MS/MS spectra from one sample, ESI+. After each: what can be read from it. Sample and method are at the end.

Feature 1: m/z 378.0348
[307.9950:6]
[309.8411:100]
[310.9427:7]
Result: Reads as inorganic or metal-containing ion. A better scan would help confirm this. Eluted at 2749 s. CE 35.

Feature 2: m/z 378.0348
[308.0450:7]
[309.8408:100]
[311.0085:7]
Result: Reads as inorganic or metal-containing ion. A better scan would help confirm this. Eluted at 2751 s. CE 35.

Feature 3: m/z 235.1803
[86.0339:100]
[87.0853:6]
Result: Best ion formula, uncertain: C14H23N2O+. Some main peaks are unassigned, so the spectrum may be mixed. Eluted at 2766 s. CE 35.

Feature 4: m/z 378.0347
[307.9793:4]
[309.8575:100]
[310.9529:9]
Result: Reads as inorganic or metal-containing ion. A better scan would help confirm this. Eluted at 2771 s. CE 35.

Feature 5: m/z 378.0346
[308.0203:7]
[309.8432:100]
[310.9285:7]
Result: Reads as inorganic or metal-containing ion. A better scan would help confirm this. Eluted at 2783 s. CE 35.

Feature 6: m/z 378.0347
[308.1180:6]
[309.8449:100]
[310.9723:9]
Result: Reads as inorganic or metal-containing ion. A better scan would help confirm this. Eluted at 2788 s. CE 35.

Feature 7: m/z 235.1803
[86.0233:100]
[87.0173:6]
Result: Best ion formula, uncertain: C14H23N2O+. Some main peaks are unassigned, so the spectrum may be mixed. Eluted at 2789 s. CE 35.

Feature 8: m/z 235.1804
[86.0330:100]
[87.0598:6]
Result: Best ion formula, uncertain: C14H23N2O+. Some main peaks are unassigned, so the spectrum may be mixed. Eluted at 2793 s. CE 35.

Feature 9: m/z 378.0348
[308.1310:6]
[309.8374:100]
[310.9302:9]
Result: Reads as inorganic or metal-containing ion. A better scan would help confirm this. Eluted at 2804 s. CE 35.

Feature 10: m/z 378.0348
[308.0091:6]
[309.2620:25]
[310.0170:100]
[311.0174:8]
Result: Reads as inorganic or metal-containing ion. A better scan would help confirm this. Eluted at 2805 s. CE 35.

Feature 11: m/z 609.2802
[174.0785:4]
[195.0506:19] [C6H11O7+]
[196.1785:6]
[224.2117:4]
[236.1441:8] [C17H18N+]
[237.2124:3]
[337.3067:3]
[365.2391:9]
[366.2200:15] [C27H28N+]
[368.2192:9]
[369.3310:10]
[397.2401:76]
[398.2645:98]
[435.2528:4]
[436.2187:12]
[437.2759:14]
[448.2993:84]
[449.2264:100]
[577.2459:8]
[578.2828:40]
[592.3063:4]
[593.3902:3]
Result: [M+H]+ of C33H40N2O9; best candidate, uncertain: Reserpine, COC(=O)C1C2CC3c4[nH]c5cc(OC)ccc5c4CCN3CC2CC(OC(=O)c2cc(OC)c(OC)c(OC)c2)C1OC. A better scan would help confirm this. Eluted at 2808 s. CE 35.
Ranked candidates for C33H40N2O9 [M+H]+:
- Reserpine, COC(=O)C1C2CC3c4[nH]c5cc(OC)ccc5c4CCN3CC2CC(OC(=O)c2cc(OC)c(OC)c(OC)c2)C1OC (58%)
- Methoserpidine, COC(=O)C1C2CC3c4[nH]c5ccc(OC)cc5c4CCN3CC2CC(OC(=O)c2cc(OC)c(OC)c(OC)c2)C1OC (13%)
- something else (29%)

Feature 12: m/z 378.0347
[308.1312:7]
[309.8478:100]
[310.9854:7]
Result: Reads as inorganic or metal-containing ion. A better scan would help confirm this. Eluted at 2811 s. CE 35.

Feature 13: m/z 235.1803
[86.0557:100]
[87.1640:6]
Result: Best ion formula, uncertain: C14H23N2O+. Some main peaks are unassigned, so the spectrum may be mixed. Eluted at 2812 s. CE 35.

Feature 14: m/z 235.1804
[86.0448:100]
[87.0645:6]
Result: Best ion formula, uncertain: C14H23N2O+. Some main peaks are unassigned, so the spectrum may be mixed. Eluted at 2817 s. CE 35.

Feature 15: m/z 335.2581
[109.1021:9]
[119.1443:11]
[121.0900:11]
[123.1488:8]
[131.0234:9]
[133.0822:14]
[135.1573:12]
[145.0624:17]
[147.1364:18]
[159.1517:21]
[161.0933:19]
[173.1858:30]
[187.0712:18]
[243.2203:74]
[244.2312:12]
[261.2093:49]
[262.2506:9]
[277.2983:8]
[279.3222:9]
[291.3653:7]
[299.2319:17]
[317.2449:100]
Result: Best ion formula, uncertain: C21H35O3+. A better scan would help confirm this. Some main peaks are unassigned, so the spectrum may be mixed. Eluted at 2834 s. CE 35.

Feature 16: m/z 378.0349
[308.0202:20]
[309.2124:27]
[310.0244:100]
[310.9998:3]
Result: Reads as inorganic or metal-containing ion. A better scan would help confirm this. Eluted at 2843 s. CE 35.

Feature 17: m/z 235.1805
[86.0603:100] [C4H8NO+ loss of C10H15N]
[87.0700:6]
[166.1842:2]
Result: Best ion formula, uncertain: C14H23N2O+. Eluted at 2855 s. CE 35.

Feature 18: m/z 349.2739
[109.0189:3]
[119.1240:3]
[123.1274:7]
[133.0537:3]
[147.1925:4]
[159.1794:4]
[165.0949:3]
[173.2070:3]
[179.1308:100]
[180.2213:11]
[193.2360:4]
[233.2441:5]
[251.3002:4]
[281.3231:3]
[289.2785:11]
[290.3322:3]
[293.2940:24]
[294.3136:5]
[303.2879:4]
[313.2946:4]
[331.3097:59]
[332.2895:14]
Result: Best ion formula, uncertain: C22H37O3+. A better scan would help confirm this. Some main peaks are unassigned, so the spectrum may be mixed. Eluted at 2862 s. CE 35.

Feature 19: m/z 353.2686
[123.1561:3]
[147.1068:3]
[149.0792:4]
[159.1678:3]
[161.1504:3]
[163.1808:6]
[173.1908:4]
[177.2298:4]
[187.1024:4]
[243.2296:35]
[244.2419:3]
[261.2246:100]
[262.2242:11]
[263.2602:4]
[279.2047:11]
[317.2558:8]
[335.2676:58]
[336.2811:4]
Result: Best ion formula, uncertain: C21H37O4+. Another ion of the same compound would help confirm this. Some main peaks are unassigned, so the spectrum may be mixed. Eluted at 2863 s. CE 35.

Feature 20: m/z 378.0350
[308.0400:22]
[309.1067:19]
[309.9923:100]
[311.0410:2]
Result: Reads as inorganic or metal-containing ion. A better scan would help confirm this. Eluted at 2865 s. CE 35.

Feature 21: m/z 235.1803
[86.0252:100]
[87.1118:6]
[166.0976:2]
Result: Best ion formula, uncertain: C14H23N2O+. Some main peaks are unassigned, so the spectrum may be mixed. Eluted at 2876 s. CE 35.

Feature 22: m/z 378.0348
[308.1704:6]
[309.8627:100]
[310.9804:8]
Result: Reads as inorganic or metal-containing ion. A better scan would help confirm this. Eluted at 2884 s. CE 35.

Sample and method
Listed for the study as a whole: Jatropha curcas, blank sample
Instrument: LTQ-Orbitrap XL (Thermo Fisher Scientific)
Sample: dev stage: stage 2; isolate: KDRI2022_SE15_JC0002; organism: Jatropha curcas; tissue: fruit
Data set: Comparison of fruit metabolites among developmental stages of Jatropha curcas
